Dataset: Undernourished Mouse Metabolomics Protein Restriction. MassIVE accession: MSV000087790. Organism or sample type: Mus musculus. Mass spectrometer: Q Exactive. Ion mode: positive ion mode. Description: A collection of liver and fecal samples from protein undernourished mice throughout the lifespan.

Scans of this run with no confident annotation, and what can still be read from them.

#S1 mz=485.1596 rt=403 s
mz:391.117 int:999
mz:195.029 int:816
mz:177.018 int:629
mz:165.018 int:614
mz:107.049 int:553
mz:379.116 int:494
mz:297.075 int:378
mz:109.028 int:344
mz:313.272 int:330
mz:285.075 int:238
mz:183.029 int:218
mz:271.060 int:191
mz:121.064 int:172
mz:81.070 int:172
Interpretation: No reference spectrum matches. No confident formula. Small ions: 121.064 C8H9O+, 109.028 C6H5O2+, 107.049 C7H7O+, 81.070 C6H9+.

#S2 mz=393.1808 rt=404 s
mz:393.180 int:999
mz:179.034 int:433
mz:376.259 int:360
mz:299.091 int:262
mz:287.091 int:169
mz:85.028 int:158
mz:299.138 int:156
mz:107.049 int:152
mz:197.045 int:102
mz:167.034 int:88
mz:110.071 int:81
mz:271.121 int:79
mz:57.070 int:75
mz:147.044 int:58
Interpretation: Tentative composition C23H25N2O4+. This scan alone may not settle the call.
Peaks: m/z 57.070 C4H9+; m/z 85.028 C4H5O2+; m/z 107.049 C7H7O+; m/z 147.044 C9H7O2+; m/z 167.034 C8H7O4+; m/z 179.034 C9H7O4+; m/z 271.121 C16H17NO3+•; m/z 299.138 C17H19N2O3+ (C6H6O lost); m/z 393.180 C23H25N2O4+ (precursor)
Structure candidates for C23H24N2O4 [M+H]+, most likely first: O=[N+]([O-])c1ccc(O)c(C=Nc2ccc(C34CC5CC(CC(O)(C5)C3)C4)cc2)c1, p=0.15; other, p=0.85

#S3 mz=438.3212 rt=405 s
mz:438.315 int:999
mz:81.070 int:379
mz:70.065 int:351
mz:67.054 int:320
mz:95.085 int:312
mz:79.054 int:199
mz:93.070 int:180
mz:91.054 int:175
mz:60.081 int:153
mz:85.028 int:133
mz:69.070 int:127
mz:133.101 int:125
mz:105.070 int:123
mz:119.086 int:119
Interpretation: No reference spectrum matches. Tentative formulas, best first: C25H44NO5+ 0.90. If C25H44NO5+: main product ions: 133.101 C10H13+, 119.086 C9H11+, 105.070 C8H9+, 95.085 C7H11+, 93.070 C7H9+, 91.054 C7H7+, 85.028 C4H5O2+, 81.070 C6H9+, 79.054 C6H7+, 69.070 C5H9+, 67.054 C5H7+.

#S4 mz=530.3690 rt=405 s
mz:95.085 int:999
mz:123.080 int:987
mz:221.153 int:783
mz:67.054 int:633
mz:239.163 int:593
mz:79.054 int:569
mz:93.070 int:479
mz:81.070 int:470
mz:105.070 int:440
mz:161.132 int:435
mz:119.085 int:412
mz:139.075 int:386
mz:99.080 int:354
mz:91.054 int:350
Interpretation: Tentative composition C28H52NO8+. The call may need more than this one scan.
Peaks: m/z 67.054 C5H7+; m/z 79.054 C6H7+; m/z 81.070 C6H9+; m/z 91.054 C7H7+; m/z 93.070 C7H9+; m/z 95.085 C7H11+; m/z 99.080 C6H11O+; m/z 105.070 C8H9+; m/z 119.085 C9H11+; m/z 123.080 C8H11O+; m/z 139.075 C8H11O2+; m/z 161.132 C12H17+; m/z 221.153 C14H21O2+; m/z 239.163 C14H23O3+

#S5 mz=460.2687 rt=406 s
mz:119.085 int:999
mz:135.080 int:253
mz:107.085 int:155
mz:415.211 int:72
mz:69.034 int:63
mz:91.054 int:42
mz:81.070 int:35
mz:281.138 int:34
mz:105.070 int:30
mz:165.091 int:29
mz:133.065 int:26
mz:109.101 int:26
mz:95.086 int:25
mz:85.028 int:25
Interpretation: Tentative composition C26H38NO6+. This scan alone may not settle the call.
Peaks: m/z 69.034 C4H5O+; m/z 91.054 C7H7+; m/z 107.085 C8H11+; m/z 119.085 C9H11+; m/z 135.080 C9H11O+; m/z 415.211 C24H31O6+ (C2H7N lost)

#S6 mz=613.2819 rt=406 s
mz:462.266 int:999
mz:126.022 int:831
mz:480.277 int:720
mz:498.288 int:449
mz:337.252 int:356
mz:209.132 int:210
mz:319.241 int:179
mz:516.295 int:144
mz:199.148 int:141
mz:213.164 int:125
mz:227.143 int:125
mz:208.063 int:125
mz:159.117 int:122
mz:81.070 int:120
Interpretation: Composition C26H49N2O10S2+; not identified further. Class: Steroids and steroid derivatives.
Peaks: m/z 81.070 C6H9+; m/z 126.022 C2H8NO3S+; m/z 159.117 C12H15+; m/z 199.148 C15H19+; m/z 208.063 C7H14NO4S+; m/z 213.164 C16H21+; m/z 227.143 C16H19O+

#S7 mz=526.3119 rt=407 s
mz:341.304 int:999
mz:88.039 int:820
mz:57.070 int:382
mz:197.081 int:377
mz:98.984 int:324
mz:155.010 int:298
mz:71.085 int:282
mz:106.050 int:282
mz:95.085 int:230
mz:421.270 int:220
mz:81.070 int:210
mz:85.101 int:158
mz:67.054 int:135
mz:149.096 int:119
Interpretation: A weak lead: LPS 18:0, C24H48NO9P, [M+H]+.
Peaks: m/z 57.070 C4H9+; m/z 67.054 C5H7+; m/z 71.085 C5H11+; m/z 81.070 C6H9+; m/z 85.101 C6H13+; m/z 88.039 C3H6NO2+; m/z 95.085 C7H11+; m/z 98.984 H4O4P+; m/z 106.050 C3H8NO3+; m/z 149.096 C10H13O+; m/z 155.010 C3H8O5P+; m/z 197.081 C10H13O4+; m/z 341.304 C21H41O3+; m/z 421.270 C21H42O6P+

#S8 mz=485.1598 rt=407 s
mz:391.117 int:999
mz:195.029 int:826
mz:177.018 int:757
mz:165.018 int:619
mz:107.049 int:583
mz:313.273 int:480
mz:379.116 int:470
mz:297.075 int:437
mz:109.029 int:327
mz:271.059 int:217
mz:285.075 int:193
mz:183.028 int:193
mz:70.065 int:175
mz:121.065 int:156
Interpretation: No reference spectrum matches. No confident formula. Small ions: 121.065 C8H9O+, 109.029 C6H5O2+, 107.049 C7H7O+, 70.065 C4H8N+.

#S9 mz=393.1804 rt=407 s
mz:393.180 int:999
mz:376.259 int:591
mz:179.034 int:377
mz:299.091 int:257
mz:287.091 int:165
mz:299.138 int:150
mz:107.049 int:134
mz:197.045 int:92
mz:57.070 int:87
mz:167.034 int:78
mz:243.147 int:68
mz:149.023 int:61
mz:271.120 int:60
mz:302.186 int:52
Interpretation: Tentative composition C23H25N2O4+. This scan alone may not settle the call.

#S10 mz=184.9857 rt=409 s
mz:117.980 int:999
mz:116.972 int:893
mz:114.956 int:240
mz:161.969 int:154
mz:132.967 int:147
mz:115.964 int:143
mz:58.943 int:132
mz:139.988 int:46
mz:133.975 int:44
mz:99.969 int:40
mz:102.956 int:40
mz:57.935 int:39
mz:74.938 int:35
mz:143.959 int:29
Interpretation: Reads as inorganic or metal-containing ion.

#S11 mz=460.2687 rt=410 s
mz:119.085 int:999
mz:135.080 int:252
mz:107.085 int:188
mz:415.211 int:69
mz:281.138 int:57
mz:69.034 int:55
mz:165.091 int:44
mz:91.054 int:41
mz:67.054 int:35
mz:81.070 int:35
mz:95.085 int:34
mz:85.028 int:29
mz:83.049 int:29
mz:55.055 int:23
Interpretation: Tentative composition C26H38NO6+. This scan alone may not settle the call.
Peaks: m/z 69.034 C4H5O+; m/z 91.054 C7H7+; m/z 107.085 C8H11+; m/z 119.085 C9H11+; m/z 135.080 C9H11O+; m/z 165.091 C10H13O2+; m/z 281.138 C15H21O5+; m/z 415.211 C24H31O6+ (C2H7N lost)

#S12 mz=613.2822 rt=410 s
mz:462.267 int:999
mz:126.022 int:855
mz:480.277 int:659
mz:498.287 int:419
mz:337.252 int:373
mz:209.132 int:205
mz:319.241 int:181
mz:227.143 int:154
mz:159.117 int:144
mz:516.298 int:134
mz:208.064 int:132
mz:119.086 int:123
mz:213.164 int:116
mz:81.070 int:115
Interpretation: Composition C26H49N2O10S2+; not identified further. Class: Steroids and steroid derivatives.
Peaks: m/z 81.070 C6H9+; m/z 119.086 C9H11+; m/z 126.022 C2H8NO3S+; m/z 159.117 C12H15+; m/z 208.064 C7H14NO4S+; m/z 213.164 C16H21+; m/z 227.143 C16H19O+; m/z 516.298 C26H46NO7S+ (H3NO3S lost)

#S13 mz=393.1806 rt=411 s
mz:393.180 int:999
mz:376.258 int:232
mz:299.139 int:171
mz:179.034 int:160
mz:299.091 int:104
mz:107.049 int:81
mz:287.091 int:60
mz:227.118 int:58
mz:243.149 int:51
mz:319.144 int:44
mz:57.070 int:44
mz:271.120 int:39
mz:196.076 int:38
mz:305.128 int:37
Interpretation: Probably not a sample metabolite as such: calcium adduct ion, CaC17H29N4O4+.

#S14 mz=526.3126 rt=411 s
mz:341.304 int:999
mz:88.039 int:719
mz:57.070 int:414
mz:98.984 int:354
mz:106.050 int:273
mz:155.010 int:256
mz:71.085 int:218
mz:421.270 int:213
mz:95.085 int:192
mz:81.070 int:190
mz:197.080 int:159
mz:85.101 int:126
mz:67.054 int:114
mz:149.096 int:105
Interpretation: A weak lead: LPS 18:0, C24H48NO9P, [M+H]+.
Peaks: m/z 57.070 C4H9+; m/z 67.054 C5H7+; m/z 71.085 C5H11+; m/z 81.070 C6H9+; m/z 85.101 C6H13+; m/z 88.039 C3H6NO2+; m/z 95.085 C7H11+; m/z 98.984 H4O4P+; m/z 106.050 C3H8NO3+; m/z 149.096 C10H13O+; m/z 155.010 C3H8O5P+; m/z 197.080 C10H13O4+; m/z 341.304 C21H41O3+; m/z 421.270 C21H42O6P+

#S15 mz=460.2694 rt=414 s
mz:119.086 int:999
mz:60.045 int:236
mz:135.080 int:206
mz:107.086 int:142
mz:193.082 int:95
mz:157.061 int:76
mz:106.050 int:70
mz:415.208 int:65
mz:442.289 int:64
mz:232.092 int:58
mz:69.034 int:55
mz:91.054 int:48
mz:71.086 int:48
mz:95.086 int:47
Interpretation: Tentative composition C26H38NO6+. This scan alone may not settle the call.
Peaks: m/z 69.034 C4H5O+; m/z 71.086 C5H11+; m/z 91.054 C7H7+; m/z 95.086 C7H11+; m/z 107.086 C8H11+; m/z 119.086 C9H11+; m/z 135.080 C9H11O+

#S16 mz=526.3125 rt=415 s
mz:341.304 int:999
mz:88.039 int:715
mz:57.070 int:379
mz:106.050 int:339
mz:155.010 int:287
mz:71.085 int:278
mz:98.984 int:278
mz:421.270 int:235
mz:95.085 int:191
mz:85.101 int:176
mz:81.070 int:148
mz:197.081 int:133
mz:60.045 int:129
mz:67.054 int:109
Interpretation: A weak lead: LPS 18:0, C24H48NO9P, [M+H]+.
Peaks: m/z 57.070 C4H9+; m/z 60.045 C2H6NO+; m/z 67.054 C5H7+; m/z 71.085 C5H11+; m/z 81.070 C6H9+; m/z 85.101 C6H13+; m/z 88.039 C3H6NO2+; m/z 95.085 C7H11+; m/z 98.984 H4O4P+; m/z 106.050 C3H8NO3+; m/z 155.010 C3H8O5P+; m/z 197.081 C10H13O4+; m/z 341.304 C21H41O3+; m/z 421.270 C21H42O6P+

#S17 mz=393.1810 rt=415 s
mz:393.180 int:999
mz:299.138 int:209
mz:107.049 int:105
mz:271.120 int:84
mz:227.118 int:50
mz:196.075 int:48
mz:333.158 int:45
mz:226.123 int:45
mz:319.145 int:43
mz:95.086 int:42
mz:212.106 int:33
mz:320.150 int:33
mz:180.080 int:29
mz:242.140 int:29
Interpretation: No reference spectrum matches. Tentative formulas, best first: C23H25N2O4+ 0.88. Top candidate: [M+H]+ of C23H24N2O4. If C23H25N2O4+: assigned ions: 333.158 C21H21N2O2+, 319.145 C20H19N2O2+, 299.138 C17H19N2O3+, 227.118 C14H15N2O+, 226.123 C15H16NO+, 212.106 C14H14NO+, 196.075 C13H10NO+, 180.080 C13H10N+, 107.049 C7H7O+, 95.086 C7H11+.

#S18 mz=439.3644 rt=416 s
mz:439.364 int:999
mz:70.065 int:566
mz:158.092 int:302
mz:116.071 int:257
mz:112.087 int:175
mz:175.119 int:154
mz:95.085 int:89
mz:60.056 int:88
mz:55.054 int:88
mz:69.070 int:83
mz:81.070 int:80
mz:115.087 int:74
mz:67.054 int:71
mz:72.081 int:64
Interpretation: A weak lead: FA 18:1 amide of arginine, C24H46N4O3, [M+H]+.
Peaks: m/z 55.054 C4H7+; m/z 67.054 C5H7+; m/z 69.070 C5H9+; m/z 70.065 C4H8N+; m/z 72.081 C4H10N+; m/z 81.070 C6H9+; m/z 95.085 C7H11+; m/z 112.087 C5H10N3+; m/z 115.087 C5H11N2O+; m/z 116.071 C5H10NO2+; m/z 158.092 C6H12N3O2+; m/z 175.119 C6H15N4O2+; m/z 439.364 C24H47N4O3+ (precursor)

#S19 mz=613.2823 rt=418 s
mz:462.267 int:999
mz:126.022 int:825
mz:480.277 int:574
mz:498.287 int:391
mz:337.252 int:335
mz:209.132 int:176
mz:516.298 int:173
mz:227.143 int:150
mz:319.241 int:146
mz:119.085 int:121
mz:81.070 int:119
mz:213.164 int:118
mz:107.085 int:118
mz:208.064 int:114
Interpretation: Composition C26H49N2O10S2+; not identified further. Class: Steroids and steroid derivatives.
Peaks: m/z 81.070 C6H9+; m/z 107.085 C8H11+; m/z 119.085 C9H11+; m/z 126.022 C2H8NO3S+; m/z 208.064 C7H14NO4S+; m/z 213.164 C16H21+; m/z 227.143 C16H19O+; m/z 516.298 C26H46NO7S+ (H3NO3S lost)

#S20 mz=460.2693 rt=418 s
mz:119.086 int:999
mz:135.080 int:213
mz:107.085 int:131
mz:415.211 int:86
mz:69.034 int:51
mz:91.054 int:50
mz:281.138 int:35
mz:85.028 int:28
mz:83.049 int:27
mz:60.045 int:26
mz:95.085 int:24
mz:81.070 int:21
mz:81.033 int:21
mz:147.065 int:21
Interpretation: Tentative composition C26H38NO6+. This scan alone may not settle the call.
Peaks: m/z 69.034 C4H5O+; m/z 91.054 C7H7+; m/z 107.085 C8H11+; m/z 119.086 C9H11+; m/z 135.080 C9H11O+; m/z 415.211 C24H31O6+ (C2H7N lost)

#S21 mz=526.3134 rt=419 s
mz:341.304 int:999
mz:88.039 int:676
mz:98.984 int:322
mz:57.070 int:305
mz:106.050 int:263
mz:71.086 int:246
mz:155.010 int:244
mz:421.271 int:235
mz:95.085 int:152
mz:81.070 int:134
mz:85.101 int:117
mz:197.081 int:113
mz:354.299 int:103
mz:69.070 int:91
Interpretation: A weak lead: LPS 18:0, C24H48NO9P, [M+H]+.
Peaks: m/z 57.070 C4H9+; m/z 69.070 C5H9+; m/z 71.086 C5H11+; m/z 81.070 C6H9+; m/z 85.101 C6H13+; m/z 88.039 C3H6NO2+; m/z 95.085 C7H11+; m/z 98.984 H4O4P+; m/z 106.050 C3H8NO3+; m/z 155.010 C3H8O5P+; m/z 197.081 C10H13O4+; m/z 341.304 C21H41O3+; m/z 354.299 C21H40NO3+; m/z 421.271 C21H42O6P+

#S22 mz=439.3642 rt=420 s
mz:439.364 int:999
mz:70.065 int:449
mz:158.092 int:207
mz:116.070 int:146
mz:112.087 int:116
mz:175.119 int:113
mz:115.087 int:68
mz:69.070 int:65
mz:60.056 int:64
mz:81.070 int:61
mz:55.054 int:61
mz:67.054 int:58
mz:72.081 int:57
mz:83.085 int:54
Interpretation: A weak lead: FA 18:1 amide of arginine, C24H46N4O3, [M+H]+.
Peaks: m/z 55.054 C4H7+; m/z 67.054 C5H7+; m/z 69.070 C5H9+; m/z 70.065 C4H8N+; m/z 72.081 C4H10N+; m/z 81.070 C6H9+; m/z 83.085 C6H11+; m/z 112.087 C5H10N3+; m/z 115.087 C5H11N2O+; m/z 116.070 C5H10NO2+; m/z 158.092 C6H12N3O2+; m/z 175.119 C6H15N4O2+; m/z 439.364 C24H47N4O3+ (precursor)

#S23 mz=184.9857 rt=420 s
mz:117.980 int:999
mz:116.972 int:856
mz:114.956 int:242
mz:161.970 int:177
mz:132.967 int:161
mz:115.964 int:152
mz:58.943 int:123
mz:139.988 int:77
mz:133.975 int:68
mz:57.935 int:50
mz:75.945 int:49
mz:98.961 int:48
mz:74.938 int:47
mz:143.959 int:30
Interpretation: Reads as inorganic or metal-containing ion.

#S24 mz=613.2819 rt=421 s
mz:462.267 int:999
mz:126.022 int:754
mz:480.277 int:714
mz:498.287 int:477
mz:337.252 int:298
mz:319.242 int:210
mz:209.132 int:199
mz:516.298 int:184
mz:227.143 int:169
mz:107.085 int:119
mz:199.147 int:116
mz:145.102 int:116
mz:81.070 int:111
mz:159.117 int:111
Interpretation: Composition C26H49N2O10S2+; not identified further. Class: Steroids and steroid derivatives.
Peaks: m/z 81.070 C6H9+; m/z 107.085 C8H11+; m/z 126.022 C2H8NO3S+; m/z 145.102 C11H13+; m/z 159.117 C12H15+; m/z 199.147 C15H19+; m/z 227.143 C16H19O+; m/z 516.298 C26H46NO7S+ (H3NO3S lost)

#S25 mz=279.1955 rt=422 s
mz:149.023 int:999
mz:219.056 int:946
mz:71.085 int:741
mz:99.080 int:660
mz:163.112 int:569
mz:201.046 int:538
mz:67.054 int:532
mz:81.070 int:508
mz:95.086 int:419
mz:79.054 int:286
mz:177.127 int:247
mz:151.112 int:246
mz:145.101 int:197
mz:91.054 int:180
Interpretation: Composition C17H27O3+; not identified further.
Peaks: m/z 67.054 C5H7+; m/z 71.085 C5H11+; m/z 79.054 C6H7+; m/z 81.070 C6H9+; m/z 91.054 C7H7+; m/z 95.086 C7H11+; m/z 99.080 C6H11O+; m/z 145.101 C11H13+; m/z 151.112 C10H15O+; m/z 163.112 C11H15O+; m/z 177.127 C12H17O+

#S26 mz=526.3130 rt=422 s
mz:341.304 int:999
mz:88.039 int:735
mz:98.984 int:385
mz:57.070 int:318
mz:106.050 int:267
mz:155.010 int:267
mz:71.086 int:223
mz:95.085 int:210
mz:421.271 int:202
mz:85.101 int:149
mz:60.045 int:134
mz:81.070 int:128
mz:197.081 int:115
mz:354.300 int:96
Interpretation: A weak lead: LPS 18:0, C24H48NO9P, [M+H]+.
Peaks: m/z 57.070 C4H9+; m/z 60.045 C2H6NO+; m/z 71.086 C5H11+; m/z 81.070 C6H9+; m/z 85.101 C6H13+; m/z 88.039 C3H6NO2+; m/z 95.085 C7H11+; m/z 98.984 H4O4P+; m/z 106.050 C3H8NO3+; m/z 155.010 C3H8O5P+; m/z 197.081 C10H13O4+; m/z 341.304 C21H41O3+; m/z 354.300 C21H40NO3+; m/z 421.271 C21H42O6P+

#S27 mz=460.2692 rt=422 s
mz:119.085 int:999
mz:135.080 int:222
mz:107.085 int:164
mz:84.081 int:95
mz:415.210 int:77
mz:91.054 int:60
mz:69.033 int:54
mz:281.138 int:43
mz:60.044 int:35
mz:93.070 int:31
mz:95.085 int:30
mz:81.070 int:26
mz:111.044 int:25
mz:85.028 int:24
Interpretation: Tentative composition C26H38NO6+. This scan alone may not settle the call.
Peaks: m/z 69.033 C4H5O+; m/z 91.054 C7H7+; m/z 107.085 C8H11+; m/z 119.085 C9H11+; m/z 135.080 C9H11O+; m/z 281.138 C15H21O5+; m/z 415.210 C24H31O6+ (C2H7N lost)

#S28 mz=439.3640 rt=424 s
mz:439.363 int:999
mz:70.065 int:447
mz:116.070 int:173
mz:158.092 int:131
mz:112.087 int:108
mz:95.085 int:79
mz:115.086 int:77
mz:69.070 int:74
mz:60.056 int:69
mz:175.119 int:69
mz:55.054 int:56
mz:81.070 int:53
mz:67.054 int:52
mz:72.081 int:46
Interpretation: A weak lead: FA 18:1 amide of arginine, C24H46N4O3, [M+H]+.
Peaks: m/z 55.054 C4H7+; m/z 67.054 C5H7+; m/z 69.070 C5H9+; m/z 70.065 C4H8N+; m/z 72.081 C4H10N+; m/z 81.070 C6H9+; m/z 95.085 C7H11+; m/z 112.087 C5H10N3+; m/z 115.086 C5H11N2O+; m/z 116.070 C5H10NO2+; m/z 158.092 C6H12N3O2+; m/z 175.119 C6H15N4O2+; m/z 439.363 C24H47N4O3+ (precursor)

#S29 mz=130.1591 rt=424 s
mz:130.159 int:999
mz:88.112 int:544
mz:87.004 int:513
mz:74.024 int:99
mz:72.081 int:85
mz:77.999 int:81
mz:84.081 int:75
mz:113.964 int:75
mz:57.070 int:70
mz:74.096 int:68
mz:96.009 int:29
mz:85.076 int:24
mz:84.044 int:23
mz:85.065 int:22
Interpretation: Composition C8H20N+; not identified further.
